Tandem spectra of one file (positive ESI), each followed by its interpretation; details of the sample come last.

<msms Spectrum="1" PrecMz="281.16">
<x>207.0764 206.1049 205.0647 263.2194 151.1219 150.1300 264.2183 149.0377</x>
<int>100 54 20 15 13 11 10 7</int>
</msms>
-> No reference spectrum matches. No confident formula. By mass alone: 151.1219 C9H15N2+. Elutes at 86.9 min.

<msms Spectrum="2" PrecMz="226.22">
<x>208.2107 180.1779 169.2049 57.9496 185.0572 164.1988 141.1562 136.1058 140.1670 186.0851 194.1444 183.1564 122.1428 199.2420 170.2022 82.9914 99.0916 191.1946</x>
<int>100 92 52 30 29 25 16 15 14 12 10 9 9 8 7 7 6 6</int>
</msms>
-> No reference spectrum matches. No confident formula. Elutes at 81.8 min.

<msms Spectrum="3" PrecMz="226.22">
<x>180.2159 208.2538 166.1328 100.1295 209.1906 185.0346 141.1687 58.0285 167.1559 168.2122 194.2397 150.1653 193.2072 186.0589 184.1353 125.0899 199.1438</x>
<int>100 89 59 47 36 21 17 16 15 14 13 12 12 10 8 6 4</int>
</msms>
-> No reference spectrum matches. No confident formula. Elutes at 82.9 min.

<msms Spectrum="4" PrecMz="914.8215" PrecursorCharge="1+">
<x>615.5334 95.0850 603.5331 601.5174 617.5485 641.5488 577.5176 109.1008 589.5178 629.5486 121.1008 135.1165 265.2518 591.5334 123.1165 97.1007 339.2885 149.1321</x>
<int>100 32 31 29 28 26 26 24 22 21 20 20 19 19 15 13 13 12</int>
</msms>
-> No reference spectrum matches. No confident formula. By mass alone: 149.1321 C11H17+, 135.1165 C10H15+, 123.1165 C9H15+, 121.1008 C9H13+, 109.1008 C8H13+, 97.1007 C7H13+, 95.0850 C7H11+. Elutes at 72.0 min.

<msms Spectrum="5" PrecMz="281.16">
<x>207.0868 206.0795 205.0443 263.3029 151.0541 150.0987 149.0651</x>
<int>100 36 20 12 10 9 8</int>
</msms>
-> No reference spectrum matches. No confident formula. Elutes at 90.1 min.

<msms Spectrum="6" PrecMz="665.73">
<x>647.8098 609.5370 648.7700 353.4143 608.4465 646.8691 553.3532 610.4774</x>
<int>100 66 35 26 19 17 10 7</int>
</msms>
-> Reads as inorganic or metal-containing ion. Elutes at 84.9 min.

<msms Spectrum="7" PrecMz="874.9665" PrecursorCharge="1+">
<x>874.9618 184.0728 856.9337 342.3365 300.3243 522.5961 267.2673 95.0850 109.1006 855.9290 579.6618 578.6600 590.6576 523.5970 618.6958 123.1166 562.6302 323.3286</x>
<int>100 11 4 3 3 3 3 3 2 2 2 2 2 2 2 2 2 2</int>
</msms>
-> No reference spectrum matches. No confident formula. By mass alone: 123.1166 C9H15+, 109.1006 C8H13+, 95.0850 C7H11+. Elutes at 75.0 min.

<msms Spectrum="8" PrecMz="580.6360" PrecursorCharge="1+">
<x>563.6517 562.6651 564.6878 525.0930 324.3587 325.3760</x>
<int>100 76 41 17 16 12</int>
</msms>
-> Reads as inorganic or metal-containing ion. Elutes at 84.2 min.

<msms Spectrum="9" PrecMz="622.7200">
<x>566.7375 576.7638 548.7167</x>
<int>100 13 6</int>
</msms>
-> Reads as inorganic or metal-containing ion. Elutes at 75.7 min.

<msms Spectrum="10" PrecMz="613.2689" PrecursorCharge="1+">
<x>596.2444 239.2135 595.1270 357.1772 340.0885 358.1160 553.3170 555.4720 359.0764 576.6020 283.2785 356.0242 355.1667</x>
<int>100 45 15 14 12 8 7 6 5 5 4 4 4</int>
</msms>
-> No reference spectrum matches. No confident formula. Elutes at 83.3 min.

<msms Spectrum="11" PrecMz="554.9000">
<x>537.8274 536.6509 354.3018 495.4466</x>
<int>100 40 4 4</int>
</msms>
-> Reads as inorganic or metal-containing ion. Elutes at 81.3 min.

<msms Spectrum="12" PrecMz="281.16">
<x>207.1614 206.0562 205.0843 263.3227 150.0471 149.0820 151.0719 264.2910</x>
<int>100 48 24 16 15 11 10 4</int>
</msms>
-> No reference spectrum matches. No confident formula. Elutes at 83.7 min.

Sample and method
Species: Homo sapiens
Mass spectrometer: LTQ Orbitrap Velos
Sample: time: 24 h; material: primary human microvascular endothelial cells; method: lipidomics, positive mode, HSS T3 column, LTQ Orbitrap Velos; extract: MPLEx chloroform phase (lipids); treatment: mock infection
Title: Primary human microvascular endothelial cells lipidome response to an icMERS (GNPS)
